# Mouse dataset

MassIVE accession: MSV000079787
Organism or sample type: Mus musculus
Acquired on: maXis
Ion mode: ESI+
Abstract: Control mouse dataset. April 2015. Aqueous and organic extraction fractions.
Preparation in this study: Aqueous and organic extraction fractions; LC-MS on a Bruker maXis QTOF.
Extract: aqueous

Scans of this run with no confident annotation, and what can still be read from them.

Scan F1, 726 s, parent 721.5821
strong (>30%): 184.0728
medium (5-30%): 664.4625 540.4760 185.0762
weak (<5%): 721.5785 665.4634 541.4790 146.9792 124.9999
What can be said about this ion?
Ion C39H82N2O7P+, likely [M+H]+ of C39H81N2O7P; structure open. Estimated probability 0.82.
Assigned peaks: 540.4760 = C36H62NO2+; 721.5785 = C39H82N2O7P+ (precursor)

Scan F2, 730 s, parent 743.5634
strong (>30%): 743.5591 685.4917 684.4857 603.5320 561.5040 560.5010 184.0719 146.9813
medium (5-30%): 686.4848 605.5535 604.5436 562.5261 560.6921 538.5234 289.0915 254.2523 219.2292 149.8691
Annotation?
Probably SM 34:0;O3, C39H81N2O7P, as [M+Na]+. A better scan would help confirm this. Estimated probability 0.76.
Assigned peaks: 146.9813 = C2H5NaO4P+; 684.4857 = C36H72NNaO7P+ (C3H9N lost); 685.4917 = C35H71N2NaO7P+ (C4H10 lost); 743.5591 = C39H81N2NaO7P+ (precursor)

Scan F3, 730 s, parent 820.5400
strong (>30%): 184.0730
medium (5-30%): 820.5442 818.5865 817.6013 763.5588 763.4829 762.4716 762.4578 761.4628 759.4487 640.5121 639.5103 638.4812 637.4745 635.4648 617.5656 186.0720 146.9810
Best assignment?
Best ion formula, uncertain: C44H80NNaO9P+. A better scan would help confirm this. Estimated probability 0.79.
Assigned peaks: 146.9810 = C2H5NaO4P+; 186.0720 = C6H13NNaO4+; 762.4716 = C40H70NNaO9P+ (C4H10 lost); 763.4829 = C41H73NaO9P+ (C3H7N lost); 820.5442 = C44H80NNaO9P+ (precursor)

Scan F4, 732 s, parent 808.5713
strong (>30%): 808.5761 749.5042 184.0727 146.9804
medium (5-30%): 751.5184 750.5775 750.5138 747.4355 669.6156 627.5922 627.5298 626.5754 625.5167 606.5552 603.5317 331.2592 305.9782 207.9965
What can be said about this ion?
Best ion formula, uncertain: C42H83NO11P+. This spectrum alone may not be enough to confirm it. Estimated probability 0.55.
Chance of each structure for C42H82NO11P [M+H]+: CCCCCCCCCCCCCCCC(=O)OCC(COP(=O)([O-])OCC[N+](C)(C)C)OC(=O)CCCCCCCC1OOC(CCCCCCCC)O1, p=0.18; other, p=0.82
Assigned peaks: 331.2592 = C22H35O2+; 603.5317 = C39H71O4+; 606.5552 = C35H77NO4P+; 627.5298 = C41H71O4+; 627.5922 = C39H79O5+; 808.5761 = C42H83NO11P+ (precursor)

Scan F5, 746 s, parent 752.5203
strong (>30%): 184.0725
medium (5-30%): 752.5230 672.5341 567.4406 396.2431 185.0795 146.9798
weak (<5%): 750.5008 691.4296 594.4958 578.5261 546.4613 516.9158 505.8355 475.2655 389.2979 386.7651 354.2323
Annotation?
Ion C42H75NO8P+, likely [M+H]+ of C42H74NO8P; structure open. Estimated probability 0.78.
Assigned peaks: 185.0795 = C9H13O4+; 546.4613 = C31H65NO4P+; 752.5230 = C42H75NO8P+ (precursor)

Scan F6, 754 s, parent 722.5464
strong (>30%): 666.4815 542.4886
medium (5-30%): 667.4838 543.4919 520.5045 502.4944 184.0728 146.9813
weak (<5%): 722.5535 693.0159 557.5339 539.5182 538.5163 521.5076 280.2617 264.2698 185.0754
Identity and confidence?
Best ion formula, uncertain: C40H77NNaO8+. A better scan would help confirm this.

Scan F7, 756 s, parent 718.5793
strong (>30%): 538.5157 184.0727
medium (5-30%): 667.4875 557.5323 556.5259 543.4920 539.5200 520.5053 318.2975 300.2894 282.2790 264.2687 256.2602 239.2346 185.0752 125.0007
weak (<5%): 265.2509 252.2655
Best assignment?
Mass differences fit C6H10O5 to 556.5259, C6H12O6 to 538.5157. Formula: undetermined. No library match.

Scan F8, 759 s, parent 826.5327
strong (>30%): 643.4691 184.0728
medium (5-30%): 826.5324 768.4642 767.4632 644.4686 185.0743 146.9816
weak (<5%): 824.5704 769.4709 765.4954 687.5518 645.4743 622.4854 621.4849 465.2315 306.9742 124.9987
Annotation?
Tentatively the lipid PC 40:9;O (C48H78NO9P, [M+H-H2O]+). A better scan would help confirm this. Estimated probability 0.60.
Assigned peaks: 767.4632 = C45H68O8P+ (C3H9N lost); 826.5324 = C48H77NO8P+ (precursor)

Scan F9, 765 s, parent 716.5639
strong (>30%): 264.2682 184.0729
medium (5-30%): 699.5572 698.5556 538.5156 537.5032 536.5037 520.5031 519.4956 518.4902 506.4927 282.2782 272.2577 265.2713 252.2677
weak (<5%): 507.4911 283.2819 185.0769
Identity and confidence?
Mass differences fit C6H12O6 to 536.5037. Candidate ion formulas, none certain: C47H74NO4+ (score 0.10, explains 81%). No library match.

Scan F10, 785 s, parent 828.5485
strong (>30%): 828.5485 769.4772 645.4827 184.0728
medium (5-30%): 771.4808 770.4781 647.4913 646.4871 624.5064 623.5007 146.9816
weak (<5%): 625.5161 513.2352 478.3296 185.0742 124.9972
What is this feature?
Best ion formula, uncertain: C46H80NNaO8P+. Estimated probability 0.89.
Assigned peaks: 146.9816 = C2H5NaO4P+; 769.4772 = C43H71NaO8P+ (C3H9N lost); 828.5485 = C46H80NNaO8P+ (precursor)

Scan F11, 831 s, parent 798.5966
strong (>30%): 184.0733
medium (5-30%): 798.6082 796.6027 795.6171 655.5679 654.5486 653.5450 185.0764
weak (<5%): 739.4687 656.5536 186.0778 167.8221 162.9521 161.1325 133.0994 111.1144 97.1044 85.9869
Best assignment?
Best ion formula, uncertain: C45H85NO8P+.
Assigned peaks: 655.5679 = C43H75O4+

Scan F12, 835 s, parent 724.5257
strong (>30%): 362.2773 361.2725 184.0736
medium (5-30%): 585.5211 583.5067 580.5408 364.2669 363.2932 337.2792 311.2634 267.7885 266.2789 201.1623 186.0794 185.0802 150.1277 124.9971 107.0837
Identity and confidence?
Best ion formula, uncertain: C41H75NO7P+. Estimated probability 0.76.
Assigned peaks: 150.1277 = C10H16N+; 185.0802 = C9H13O4+; 201.1623 = C15H21+; 361.2725 = C23H37O3+; 362.2773 = C19H41NO3P+; 580.5408 = C40H70NO+; 583.5067 = C39H67O3+; 585.5211 = C39H69O3+

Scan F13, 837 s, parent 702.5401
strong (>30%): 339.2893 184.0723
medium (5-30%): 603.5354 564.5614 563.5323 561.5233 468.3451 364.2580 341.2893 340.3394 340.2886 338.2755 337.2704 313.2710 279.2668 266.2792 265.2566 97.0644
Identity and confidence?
Best ion formula, uncertain: C39H77NO7P+. Estimated probability 0.76.
Assigned peaks: 97.0644 = C6H9O+; 279.2668 = C19H35O+; 313.2710 = C19H37O3+; 337.2704 = C21H37O3+; 339.2893 = C21H39O3+; 364.2580 = C18H39NO4P+; 468.3451 = C23H51NO6P+; 561.5233 = C37H69O3+; 603.5354 = C39H71O4+ (H6NO3P lost)

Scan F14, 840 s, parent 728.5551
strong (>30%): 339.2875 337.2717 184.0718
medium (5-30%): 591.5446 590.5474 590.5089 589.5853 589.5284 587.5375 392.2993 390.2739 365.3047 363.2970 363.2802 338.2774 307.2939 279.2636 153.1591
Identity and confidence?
Best ion formula, uncertain: C41H79NO7P+. Estimated probability 0.70.
Assigned peaks: 337.2717 = C21H37O3+; 339.2875 = C21H39O3+; 365.3047 = C23H41O3+; 390.2739 = C20H41NO4P+; 587.5375 = C39H71O3+; 589.5284 = C35H74O4P+; 590.5474 = C38H72NO3+; 591.5446 = C35H76O4P+

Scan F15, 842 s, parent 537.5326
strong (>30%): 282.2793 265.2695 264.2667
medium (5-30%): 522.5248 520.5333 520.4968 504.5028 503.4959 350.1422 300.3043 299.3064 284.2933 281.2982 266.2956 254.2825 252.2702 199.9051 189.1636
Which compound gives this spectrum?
[M+H]+ of C34H68N2O2; a weak lead is N-[2-(hexadecanoylamino)ethyl]hexadecanamide, CCCCCCCCCCCCCCCC(=O)NCCNC(=O)CCCCCCCCCCCCCCC or something close to it. A better scan would help confirm this. Estimated probability 0.62.
Chance of each structure for C34H68N2O2 [M+H]+: N-[2-(hexadecanoylamino)ethyl]hexadecanamide, CCCCCCCCCCCCCCCC(=O)NCCNC(=O)CCCCCCCCCCCCCCC, p=0.62; other, p=0.38
Assigned peaks: 189.1636 = C14H21+; 254.2825 = C17H36N+; 264.2667 = C18H34N+; 282.2793 = C18H36NO+; 284.2933 = C18H38NO+; 299.3064 = C18H39N2O+; 503.4959 = C33H63N2O+ (CH6O lost)

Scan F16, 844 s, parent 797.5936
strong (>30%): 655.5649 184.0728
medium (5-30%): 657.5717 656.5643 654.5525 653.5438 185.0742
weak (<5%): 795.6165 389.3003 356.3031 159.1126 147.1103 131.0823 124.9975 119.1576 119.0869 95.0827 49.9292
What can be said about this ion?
Best ion formula, uncertain: C45H83NO8P+. What was isolated is the M+1 isotope of that ion. Estimated probability 0.54.

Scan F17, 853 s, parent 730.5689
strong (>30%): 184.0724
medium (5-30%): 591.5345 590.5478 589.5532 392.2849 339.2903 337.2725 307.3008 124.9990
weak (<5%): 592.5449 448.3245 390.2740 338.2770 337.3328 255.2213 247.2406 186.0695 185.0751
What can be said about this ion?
Best ion formula, uncertain: C41H81NO7P+. Likely class: Glycerophospholipids. Estimated probability 0.76.
Assigned peaks: 124.9990 = C2H6O4P+; 307.3008 = C21H39O+; 337.2725 = C21H37O3+; 589.5532 = C39H73O3+; 590.5478 = C38H72NO3+; 591.5345 = C38H71O4+; 592.5449 = C34H75NO4P+

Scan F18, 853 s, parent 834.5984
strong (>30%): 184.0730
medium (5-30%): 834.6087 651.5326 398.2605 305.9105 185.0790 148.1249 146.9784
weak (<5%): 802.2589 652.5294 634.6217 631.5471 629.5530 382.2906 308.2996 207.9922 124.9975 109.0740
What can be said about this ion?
Ion C48H85NO8P+, likely [M+H]+ of C48H84NO8P; structure open. Likely class: Glycerophospholipids. Estimated probability 0.93.
Assigned peaks: 382.2906 = C22H40NO4+; 629.5530 = C41H73O4+; 634.6217 = C45H80N+

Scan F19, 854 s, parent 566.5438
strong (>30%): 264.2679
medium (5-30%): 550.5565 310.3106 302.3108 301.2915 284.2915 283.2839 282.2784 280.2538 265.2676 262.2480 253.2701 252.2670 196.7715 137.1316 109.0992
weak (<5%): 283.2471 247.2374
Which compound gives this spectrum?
Probably Cer 36:1;O2, C36H71NO3, as [M+H]+. A better scan would help confirm this. Estimated probability 0.71.
Assigned peaks: 137.1316 = C10H17+; 252.2670 = C17H34N+; 264.2679 = C18H34N+; 282.2784 = C18H36NO+; 284.2915 = C18H38NO+; 310.3106 = C20H40NO+

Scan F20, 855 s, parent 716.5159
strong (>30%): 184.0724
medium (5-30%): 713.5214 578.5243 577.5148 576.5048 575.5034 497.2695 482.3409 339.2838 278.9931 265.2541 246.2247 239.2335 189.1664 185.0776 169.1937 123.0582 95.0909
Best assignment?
Best ion formula, uncertain: C39H75NO8P+. Estimated probability 0.76.
Assigned peaks: 169.1937 = C12H25+; 482.3409 = C27H49NO4P+; 575.5034 = C37H67O4+; 577.5148 = C37H69O4+

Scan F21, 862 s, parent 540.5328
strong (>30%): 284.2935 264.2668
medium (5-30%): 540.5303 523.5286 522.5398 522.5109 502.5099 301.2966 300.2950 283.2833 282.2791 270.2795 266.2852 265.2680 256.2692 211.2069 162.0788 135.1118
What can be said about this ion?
Best ion formula, uncertain: C34H70NO3+. Estimated probability 0.77.
Assigned peaks: 264.2668 = C18H34N+; 266.2852 = C18H36N+; 270.2795 = C17H36NO+; 282.2791 = C18H36NO+; 284.2935 = C18H38NO+; 540.5303 = C34H70NO3+ (precursor)

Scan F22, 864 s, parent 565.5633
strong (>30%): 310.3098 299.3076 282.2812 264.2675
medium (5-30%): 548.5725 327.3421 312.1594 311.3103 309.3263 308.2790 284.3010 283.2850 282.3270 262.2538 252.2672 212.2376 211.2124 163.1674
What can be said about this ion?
Best ion formula, uncertain: C36H73N2O2+. Estimated probability 0.57.
Chance of each structure for C36H72N2O2 [M+H]+: N-[2-(hexadecanoylamino)ethyl]octadecanamide, CCCCCCCCCCCCCCCCCC(=O)NCCNC(=O)CCCCCCCCCCCCCCC, p=0.34; N-[4-(hexadecanoylamino)butyl]hexadecanamide, CCCCCCCCCCCCCCCC(=O)NCCCCNC(=O)CCCCCCCCCCCCCCC, p=0.07; other, p=0.59
Assigned peaks: 212.2376 = C14H30N+; 252.2672 = C17H34N+; 262.2538 = C18H32N+; 264.2675 = C18H34N+; 309.3263 = C20H41N2+; 310.3098 = C20H40NO+

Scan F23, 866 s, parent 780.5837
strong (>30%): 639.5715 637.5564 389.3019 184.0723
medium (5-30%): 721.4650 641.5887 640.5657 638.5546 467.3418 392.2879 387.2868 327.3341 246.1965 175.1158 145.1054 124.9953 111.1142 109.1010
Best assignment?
Best ion formula, uncertain: C45H83NO7P+. Estimated probability 0.59.
Assigned peaks: 109.1010 = C8H13+; 387.2868 = C25H39O3+; 389.3019 = C25H41O3+; 392.2879 = C20H43NO4P+; 637.5564 = C43H73O3+; 639.5715 = C43H75O3+; 640.5657 = C42H74NO3+; 641.5887 = C43H77O3+

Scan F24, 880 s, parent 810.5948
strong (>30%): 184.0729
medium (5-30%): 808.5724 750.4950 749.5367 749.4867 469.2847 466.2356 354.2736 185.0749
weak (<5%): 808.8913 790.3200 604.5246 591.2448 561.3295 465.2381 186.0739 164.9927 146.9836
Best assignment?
Probably PC 38:4, C46H84NO8P, as [M+H]+. Estimated probability 0.76.
Assigned peaks: 146.9836 = C4H4O4P+; 164.9927 = C4H6O5P+; 186.0739 = C8H12NO4+; 354.2736 = C17H41NO4P+

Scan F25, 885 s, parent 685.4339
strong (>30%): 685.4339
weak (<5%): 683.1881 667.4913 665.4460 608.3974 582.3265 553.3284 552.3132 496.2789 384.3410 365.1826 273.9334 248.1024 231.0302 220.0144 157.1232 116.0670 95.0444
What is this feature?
The ion is C42H63NaO4P+. Another ion of the same compound would help confirm this.
